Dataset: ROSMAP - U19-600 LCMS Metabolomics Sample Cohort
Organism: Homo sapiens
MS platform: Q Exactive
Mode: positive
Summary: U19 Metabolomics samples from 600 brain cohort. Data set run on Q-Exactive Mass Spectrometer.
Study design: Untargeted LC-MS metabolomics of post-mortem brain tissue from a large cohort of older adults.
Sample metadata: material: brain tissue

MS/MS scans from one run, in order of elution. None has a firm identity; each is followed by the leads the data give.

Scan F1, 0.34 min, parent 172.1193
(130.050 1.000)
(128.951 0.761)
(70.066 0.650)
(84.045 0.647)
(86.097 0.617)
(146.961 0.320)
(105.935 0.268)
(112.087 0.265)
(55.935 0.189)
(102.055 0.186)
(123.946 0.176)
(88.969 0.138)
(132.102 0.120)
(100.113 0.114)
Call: Best ion formula, uncertain: C6H14N5O+. This scan alone may not settle the call. Some main peaks are unassigned, so the spectrum may be mixed.

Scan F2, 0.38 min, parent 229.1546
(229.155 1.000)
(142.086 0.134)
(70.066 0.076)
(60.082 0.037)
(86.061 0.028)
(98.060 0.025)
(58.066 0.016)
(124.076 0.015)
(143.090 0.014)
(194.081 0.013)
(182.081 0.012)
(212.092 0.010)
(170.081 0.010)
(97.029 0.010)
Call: [M]+ of C11H21N2O3, probably Tmap, CC(C(=O)N1CCCC1C(=O)[O-])[N+](C)(C)C.
Ranked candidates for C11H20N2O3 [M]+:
- 79% Tmap, CC(C(=O)N1CCCC1C(=O)[O-])[N+](C)(C)C
- 21% none of these
Peaks:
- m/z 58.066 C3H8N+
- m/z 60.082 C3H10N+ protonated trimethylamine
- m/z 70.066 C4H8N+ pyrrolinium (proline/pyrrolidine immonium)
- m/z 86.061 C4H8NO+
- m/z 97.029 C5H5O2+
- m/z 98.060 C5H8NO+
- m/z 124.076 C7H10NO+
- m/z 142.086 C7H12NO2+ (loss of C4H9NO)
- m/z 170.081 C8H12NO3+ (loss of C3H9N)
- m/z 229.155 precursor

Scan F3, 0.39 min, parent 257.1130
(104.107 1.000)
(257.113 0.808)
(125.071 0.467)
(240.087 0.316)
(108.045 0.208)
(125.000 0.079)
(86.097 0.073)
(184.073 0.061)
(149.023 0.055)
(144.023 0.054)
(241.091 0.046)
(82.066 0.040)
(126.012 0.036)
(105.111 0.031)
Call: Tentatively 1-(beta-Ribofuranosyl)-1,4-dihydronicotinamide, NC(=O)C1=CN(C2OC(CO)C(O)C2O)C=CC1 (C11H16N2O5, [M+H]+).
Ranked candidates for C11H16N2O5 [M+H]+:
- 61% 1-(beta-Ribofuranosyl)-1,4-dihydronicotinamide, NC(=O)C1=CN(C2OC(CO)C(O)C2O)C=CC1
- 39% none of these
Peaks:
- m/z 86.097 C5H12N+
- m/z 104.107 C5H14NO+
- m/z 108.045 C6H6NO+
- m/z 125.071 C6H9N2O+
- m/z 149.023 C8H5O3+
- m/z 240.087 C11H14NO5+ (loss of NH3)
- m/z 257.113 precursor

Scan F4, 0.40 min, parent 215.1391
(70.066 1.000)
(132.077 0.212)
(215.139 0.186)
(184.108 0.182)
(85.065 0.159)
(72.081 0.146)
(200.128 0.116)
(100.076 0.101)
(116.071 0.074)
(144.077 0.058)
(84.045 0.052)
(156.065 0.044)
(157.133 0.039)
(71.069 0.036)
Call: [M+H]+ of C10H18N2O3; a weak lead is H-Pro-Val-OH, CC(C)C(NC(=O)C1CCCN1)C(=O)O or something close to it. Likely class: Carboxylic acids and derivatives.
Ranked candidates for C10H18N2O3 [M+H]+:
- 51% H-Pro-Val-OH, CC(C)C(NC(=O)C1CCCN1)C(=O)O
- 49% none of these
Peaks:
- m/z 70.066 C4H8N+
- m/z 72.081 C4H10N+
- m/z 84.045 C4H6NO+
- m/z 85.065 C5H9O+
- m/z 100.076 C5H10NO+
- m/z 116.071 C5H10NO2+ (loss of C5H9NO)
- m/z 156.065 C7H10NO3+ (loss of C3H9N)
- m/z 215.139 precursor

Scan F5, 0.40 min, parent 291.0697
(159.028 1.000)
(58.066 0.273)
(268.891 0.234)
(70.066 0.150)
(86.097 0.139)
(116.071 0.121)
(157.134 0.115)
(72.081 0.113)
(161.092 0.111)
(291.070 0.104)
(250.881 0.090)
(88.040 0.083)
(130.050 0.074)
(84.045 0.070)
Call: [M+Na]+ of C10H12N4O5; a weak lead is Inosine, O=c1nc[nH]c2c1ncn2C1OC(CO)C(O)C1O or something close to it. This scan alone may not settle the call.
Ranked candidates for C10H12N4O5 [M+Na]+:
- 25% Inosine, O=c1nc[nH]c2c1ncn2C1OC(CO)C(O)C1O
- 3% O=C1N=CN=C2C1C=NN2C1OC(CO)C(O)C1O
- 72% none of these
Peaks:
- m/z 58.066 C3H8N+
- m/z 70.066 C4H8N+
- m/z 72.081 C4H10N+
- m/z 84.045 C4H6NO+
- m/z 88.040 C3H6NO2+
- m/z 116.071 C5H10NO2+
- m/z 130.050 C5H8NO3+
- m/z 159.028 C5H4N4NaO+
- m/z 291.070 precursor

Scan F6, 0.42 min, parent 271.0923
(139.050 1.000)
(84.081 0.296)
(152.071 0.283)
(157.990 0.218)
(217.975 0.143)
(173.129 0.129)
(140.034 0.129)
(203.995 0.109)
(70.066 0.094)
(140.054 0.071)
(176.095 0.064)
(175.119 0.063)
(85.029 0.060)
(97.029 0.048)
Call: Likely formula C11H14N2O6 ([M+H]+, ion C11H15N2O6+).
Ranked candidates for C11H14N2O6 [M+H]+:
- 13% 1 Beta-ribofuranosylpyridin-4-one 3-carboxamide, NC(=O)c1cn(C2OC(CO)C(O)C2O)ccc1=O
- 87% none of these
Peaks:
- m/z 70.066 C4H8N+
- m/z 84.081 C5H10N+
- m/z 85.029 C4H5O2+
- m/z 97.029 C5H5O2+
- m/z 139.050 C6H7N2O2+
- m/z 140.034 C6H6NO3+
- m/z 152.071 C8H10NO2+

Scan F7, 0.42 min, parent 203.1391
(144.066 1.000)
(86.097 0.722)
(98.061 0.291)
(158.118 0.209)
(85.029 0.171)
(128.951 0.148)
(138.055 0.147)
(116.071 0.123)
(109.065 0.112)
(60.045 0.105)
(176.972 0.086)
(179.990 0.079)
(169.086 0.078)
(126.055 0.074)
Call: Best ion formula, uncertain: C9H19N2O3+.
Peaks:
- m/z 60.045 C2H6NO+
- m/z 85.029 C4H5O2+
- m/z 86.097 C5H12N+
- m/z 98.061 C5H8NO+
- m/z 109.065 C7H9O+ (loss of C2H10N2O2)
- m/z 116.071 C5H10NO2+ (loss of C4H9NO)
- m/z 126.055 C6H8NO2+ (loss of C3H11NO)
- m/z 144.066 C6H10NO3+ (loss of C3H9N)
- m/z 158.118 C8H16NO2+ (loss of CH3NO)

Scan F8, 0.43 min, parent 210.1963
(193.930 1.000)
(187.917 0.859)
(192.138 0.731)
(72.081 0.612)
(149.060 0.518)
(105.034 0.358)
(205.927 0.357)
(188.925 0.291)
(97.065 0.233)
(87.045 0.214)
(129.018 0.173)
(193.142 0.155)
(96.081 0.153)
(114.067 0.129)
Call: Best ion formula, uncertain: C12H24N3+. This spectrum alone may not be enough to confirm it. Some main peaks are unassigned, so the spectrum may be mixed.

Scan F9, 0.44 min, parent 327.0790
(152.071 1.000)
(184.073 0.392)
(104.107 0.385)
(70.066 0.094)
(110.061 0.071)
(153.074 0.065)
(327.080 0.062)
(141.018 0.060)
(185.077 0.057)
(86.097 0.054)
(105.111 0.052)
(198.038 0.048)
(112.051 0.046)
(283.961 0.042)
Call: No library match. Candidate ion formulas, none certain: C11H16N2NaO8+ (score 0.09, explains 71%). By mass alone: 141.018 C6H5O4+, 110.061 C6H8NO+, 104.107 C5H14NO+, 86.097 C5H12N+. Possible markers: 104.107 (choline).

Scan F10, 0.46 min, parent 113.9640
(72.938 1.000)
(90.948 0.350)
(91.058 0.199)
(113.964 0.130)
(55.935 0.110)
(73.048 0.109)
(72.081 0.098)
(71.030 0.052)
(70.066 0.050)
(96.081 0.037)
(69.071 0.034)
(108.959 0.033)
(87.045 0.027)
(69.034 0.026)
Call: Probably not a sample metabolite as such: iron adduct ion, FeC2H4NO+.

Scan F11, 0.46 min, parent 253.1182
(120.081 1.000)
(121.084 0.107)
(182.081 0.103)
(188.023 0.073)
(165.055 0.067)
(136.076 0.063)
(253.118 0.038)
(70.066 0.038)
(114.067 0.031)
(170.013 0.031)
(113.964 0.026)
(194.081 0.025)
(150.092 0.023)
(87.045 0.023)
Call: Likely formula C12H16N2O4 ([M+H]+, ion C12H17N2O4+). Likely class: Carboxylic acids and derivatives.
Peaks:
- m/z 120.081 C8H10N+
- m/z 136.076 C8H10NO+
- m/z 165.055 C9H9O3+ (loss of C3H8N2O)
- m/z 182.081 C9H12NO3+ (loss of C3H5NO)
- m/z 253.118 precursor

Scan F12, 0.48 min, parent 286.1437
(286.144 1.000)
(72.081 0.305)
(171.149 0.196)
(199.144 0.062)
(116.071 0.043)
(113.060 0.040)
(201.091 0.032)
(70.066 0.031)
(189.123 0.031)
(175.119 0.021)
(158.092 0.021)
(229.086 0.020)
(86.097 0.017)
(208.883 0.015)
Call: Best ion formula, uncertain: C17H20NO3+.
Peaks:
- m/z 70.066 C4H8N+
- m/z 72.081 C4H10N+
- m/z 86.097 C5H12N+
- m/z 113.060 C6H9O2+
- m/z 116.071 C5H10NO2+
- m/z 201.091 C13H13O2+ (loss of C4H7NO)
- m/z 229.086 C14H13O3+ (loss of C3H7N)
- m/z 286.144 precursor

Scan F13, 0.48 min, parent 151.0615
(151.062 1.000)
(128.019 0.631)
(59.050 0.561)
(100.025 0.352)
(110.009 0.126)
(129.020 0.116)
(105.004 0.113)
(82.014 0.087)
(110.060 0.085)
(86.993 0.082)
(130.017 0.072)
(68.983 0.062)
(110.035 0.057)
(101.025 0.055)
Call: Best ion formula, uncertain: C6H7N4O+. This spectrum alone may not be enough to confirm it.

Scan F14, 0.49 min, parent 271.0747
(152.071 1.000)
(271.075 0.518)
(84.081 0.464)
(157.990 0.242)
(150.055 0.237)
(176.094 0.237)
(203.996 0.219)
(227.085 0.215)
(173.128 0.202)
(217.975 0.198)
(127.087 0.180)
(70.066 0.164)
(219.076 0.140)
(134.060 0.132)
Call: Likely formula C11H14N2O4S ([M+H]+, ion C11H15N2O4S+).
Ranked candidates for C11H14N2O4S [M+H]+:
- 23% Cc1ncc(CO)c(C2NC(C(=O)O)CS2)c1O
- 4% Cc1ncc(CO)c(C=NC(CS)C(=O)O)c1O (in silico)
- 73% none of these
Peaks:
- m/z 70.066 C4H8N+
- m/z 84.081 C5H10N+
- m/z 127.087 C6H11N2O+
- m/z 134.060 C8H8NO+
- m/z 150.055 C8H8NO2+
- m/z 152.071 C8H10NO2+
- m/z 157.990 C5H4NO3S+
- m/z 176.094 C10H12N2O+•
- m/z 219.076 C11H11N2O3+ (loss of H4OS)
- m/z 227.085 C10H15N2O2S+ (loss of CO2)
- m/z 271.075 precursor

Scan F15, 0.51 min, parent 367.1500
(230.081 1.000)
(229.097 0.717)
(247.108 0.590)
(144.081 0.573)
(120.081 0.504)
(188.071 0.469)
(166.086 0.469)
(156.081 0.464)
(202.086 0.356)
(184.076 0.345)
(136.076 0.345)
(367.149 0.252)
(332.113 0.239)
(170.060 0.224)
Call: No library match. Candidate ion formulas, none certain: C17H23N2O7+ (score 0.87, explains 90%). If right, neutral C17H22N2O7, [M+H]+. Under C17H23N2O7+: fragment formulas: 332.113 C17H18NO6+, 247.108 C13H15N2O3+, 230.081 C13H12NO3+, 229.097 C13H13N2O2+, 202.086 C12H12NO2+, 188.071 C11H10NO2+, 184.076 C12H10NO+, 170.060 C11H8NO+, 166.086 C9H12NO2+, 156.081 C11H10N+, 144.081 C10H10N+, 136.076 C8H10NO+, 120.081 C8H10N+. Neutral losses: H2O + NH3 to 332.113.

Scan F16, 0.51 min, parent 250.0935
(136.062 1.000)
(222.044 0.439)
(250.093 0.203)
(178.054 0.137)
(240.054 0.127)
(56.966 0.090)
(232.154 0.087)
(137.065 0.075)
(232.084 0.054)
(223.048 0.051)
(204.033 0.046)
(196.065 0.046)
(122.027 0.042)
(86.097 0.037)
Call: Composition C10H12N5O3+; not identified further. This scan alone may not settle the call.
Ranked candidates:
- 30% Adenosine, Nc1ncnc2c1ncn2C1OC(CO)C(O)C1O as [M+H-H2O]+
- 6% Nc1ncnc2c1ncn2C1OC(CO)=CC1O as [M+H]+
- 4% 5-(6-aminopurin-9-yl)-3-hydroxyoxolane-2-carbaldehyde, Nc1ncnc2c1ncn2C1CC(O)C(C=O)O1 as [M+H]+
- 60% none of these
Peaks:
- m/z 136.062 C5H6N5+
- m/z 232.084 C10H10N5O2+ (loss of H2O)
- m/z 250.093 precursor

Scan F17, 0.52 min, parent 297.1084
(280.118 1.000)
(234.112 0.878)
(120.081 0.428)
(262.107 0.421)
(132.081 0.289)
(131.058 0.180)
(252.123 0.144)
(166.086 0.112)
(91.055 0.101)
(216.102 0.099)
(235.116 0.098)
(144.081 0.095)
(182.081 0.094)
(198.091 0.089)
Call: Composition C13H17N2O6+; not identified further.

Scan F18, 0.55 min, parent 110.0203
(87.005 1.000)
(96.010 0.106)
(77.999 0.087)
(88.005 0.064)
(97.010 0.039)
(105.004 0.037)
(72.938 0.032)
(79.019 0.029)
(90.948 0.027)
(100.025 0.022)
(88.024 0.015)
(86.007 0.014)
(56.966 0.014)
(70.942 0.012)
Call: Probably not a sample metabolite as such: magnesium adduct ion, MgC2H4N3O+.

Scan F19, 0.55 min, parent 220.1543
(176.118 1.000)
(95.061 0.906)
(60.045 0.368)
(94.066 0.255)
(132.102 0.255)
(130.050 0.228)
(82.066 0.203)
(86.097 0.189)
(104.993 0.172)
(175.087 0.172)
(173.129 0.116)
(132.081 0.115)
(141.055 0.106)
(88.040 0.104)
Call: Best ion formula, uncertain: C10H22NO4+. This scan alone may not settle the call. Some main peaks are unassigned, so the spectrum may be mixed.

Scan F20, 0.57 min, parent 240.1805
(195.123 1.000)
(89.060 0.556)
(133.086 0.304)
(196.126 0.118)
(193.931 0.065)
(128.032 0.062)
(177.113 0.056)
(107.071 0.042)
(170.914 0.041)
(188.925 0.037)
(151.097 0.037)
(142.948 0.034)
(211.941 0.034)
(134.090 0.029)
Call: [M+NH4]+ of C10H22O5, probably 3,6,9,12-Tetraoxatetradecan-1-ol, CCOCCOCCOCCOCCO.
Ranked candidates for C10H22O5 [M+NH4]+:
- 72% 3,6,9,12-Tetraoxatetradecan-1-ol, CCOCCOCCOCCOCCO
- 28% none of these
Peaks:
- m/z 89.060 C4H9O2+
- m/z 107.071 C4H11O3+
- m/z 177.113 C8H17O4+ (loss of C2H9NO)
- m/z 195.123 C8H19O5+ (loss of C2H7N)

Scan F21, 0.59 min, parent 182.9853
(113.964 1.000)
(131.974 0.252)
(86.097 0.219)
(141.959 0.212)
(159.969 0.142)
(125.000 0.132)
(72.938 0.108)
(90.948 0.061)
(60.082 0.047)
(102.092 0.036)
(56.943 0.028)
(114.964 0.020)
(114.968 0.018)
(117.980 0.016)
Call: Likely inorganic or metal-containing ion.

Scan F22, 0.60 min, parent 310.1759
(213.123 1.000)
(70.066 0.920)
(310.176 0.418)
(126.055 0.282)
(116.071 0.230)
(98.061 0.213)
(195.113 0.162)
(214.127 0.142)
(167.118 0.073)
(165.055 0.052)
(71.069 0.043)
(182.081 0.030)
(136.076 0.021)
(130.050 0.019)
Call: Likely Pro-Pro-Pro, O=C(O)C1CCCN1C(=O)C1CCCN1C(=O)C1CCCN1 or a close isomer (C15H23N3O4, [M+H]+).
Ranked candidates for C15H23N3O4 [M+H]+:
- 78% Pro-Pro-Pro, O=C(O)C1CCCN1C(=O)C1CCCN1C(=O)C1CCCN1
- 22% none of these
Peaks:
- m/z 70.066 C4H8N+
- m/z 98.061 C5H8NO+
- m/z 116.071 C5H10NO2+
- m/z 126.055 C6H8NO2+
- m/z 165.055 C9H9O3+
- m/z 167.118 C9H15N2O+
- m/z 195.113 C10H15N2O2+
- m/z 213.123 C10H17N2O3+ (loss of C5H7NO)
- m/z 310.176 precursor

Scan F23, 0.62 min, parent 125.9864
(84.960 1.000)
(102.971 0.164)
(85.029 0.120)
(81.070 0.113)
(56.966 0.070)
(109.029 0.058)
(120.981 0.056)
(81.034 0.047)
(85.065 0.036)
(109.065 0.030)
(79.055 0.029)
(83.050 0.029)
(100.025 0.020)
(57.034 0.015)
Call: Probably not a sample metabolite as such: calcium adduct ion, CaC3H4NO2+.

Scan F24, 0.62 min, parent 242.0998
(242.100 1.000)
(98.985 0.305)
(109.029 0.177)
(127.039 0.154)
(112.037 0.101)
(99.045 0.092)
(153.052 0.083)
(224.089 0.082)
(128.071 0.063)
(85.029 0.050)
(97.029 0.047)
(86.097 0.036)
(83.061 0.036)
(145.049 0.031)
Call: [M+Na]+ of C9H17NO5, probably pantothenic acid, CC(C)(CO)C(O)C(=O)NCCC(=O)O.
Ranked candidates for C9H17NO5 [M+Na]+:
- 80% pantothenic acid, CC(C)(CO)C(O)C(=O)NCCC(=O)O
- 20% none of these
Peaks:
- m/z 85.029 C4H5O2+
- m/z 86.097 C5H12N+
- m/z 97.029 C5H5O2+
- m/z 99.045 C5H7O2+
- m/z 109.029 C6H5O2+
- m/z 112.037 C3H7NNaO2+
- m/z 127.039 C6H7O3+
- m/z 128.071 C6H10NO2+
- m/z 145.049 C6H9O4+ (loss of C3H8NNaO)
- m/z 153.052 C6H10NaO3+ (loss of C3H7NO2)
- m/z 224.089 C9H15NNaO4+ (loss of H2O)
- m/z 242.100 precursor

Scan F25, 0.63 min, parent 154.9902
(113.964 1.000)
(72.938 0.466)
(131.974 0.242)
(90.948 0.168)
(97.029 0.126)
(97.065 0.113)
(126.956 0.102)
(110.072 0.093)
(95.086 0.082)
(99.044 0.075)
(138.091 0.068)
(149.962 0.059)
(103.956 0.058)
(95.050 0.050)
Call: Likely inorganic or metal-containing ion.

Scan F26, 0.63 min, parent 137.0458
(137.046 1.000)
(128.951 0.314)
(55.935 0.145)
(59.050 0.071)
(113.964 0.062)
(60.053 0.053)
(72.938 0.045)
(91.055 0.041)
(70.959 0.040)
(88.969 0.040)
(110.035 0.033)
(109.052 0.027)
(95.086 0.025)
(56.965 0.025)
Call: Best ion formula, uncertain: C5H5N4O+. This scan alone may not settle the call.

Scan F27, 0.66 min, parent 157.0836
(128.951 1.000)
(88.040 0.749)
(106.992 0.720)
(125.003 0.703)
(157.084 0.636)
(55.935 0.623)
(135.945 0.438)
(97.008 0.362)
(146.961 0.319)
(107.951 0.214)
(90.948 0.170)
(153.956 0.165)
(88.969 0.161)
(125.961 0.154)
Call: Composition C6H14NaO3+; not identified further. This ion alone may not settle the call. Some main peaks are unassigned, so the spectrum may be mixed.

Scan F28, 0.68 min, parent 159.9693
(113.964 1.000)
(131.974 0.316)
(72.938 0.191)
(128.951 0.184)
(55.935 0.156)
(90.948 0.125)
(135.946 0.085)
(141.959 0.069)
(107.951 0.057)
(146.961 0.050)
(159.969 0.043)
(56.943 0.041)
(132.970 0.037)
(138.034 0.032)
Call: Likely inorganic or metal-containing ion.

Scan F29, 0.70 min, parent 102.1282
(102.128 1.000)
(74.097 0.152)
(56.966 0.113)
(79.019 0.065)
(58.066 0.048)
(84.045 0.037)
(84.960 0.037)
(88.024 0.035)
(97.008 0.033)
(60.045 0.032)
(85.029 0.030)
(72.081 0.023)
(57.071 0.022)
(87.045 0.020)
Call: Tentatively Triethylamine, CCN(CC)CC (C6H15N, [M+H]+).
